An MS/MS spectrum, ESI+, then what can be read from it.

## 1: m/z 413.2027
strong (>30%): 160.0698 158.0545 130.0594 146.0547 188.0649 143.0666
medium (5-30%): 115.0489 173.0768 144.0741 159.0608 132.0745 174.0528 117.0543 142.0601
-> By mass alone: 117.0543 C5H9O3+, 115.0489 C4H7N2O2+. Formula: undetermined. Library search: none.

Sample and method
Material: standard: Reserpiline
Method: Agilent 6530 ESI-Q-TOF positive mode, C18, MS/MS 30/50/70 eV
Extract: methanol
Run type: standard
Dataset: MetaboLights MTBLS142 - GNPS Collected tandem mass spectrometry data on monoterpene indole alkaloids from natural product chemistry research
Accession: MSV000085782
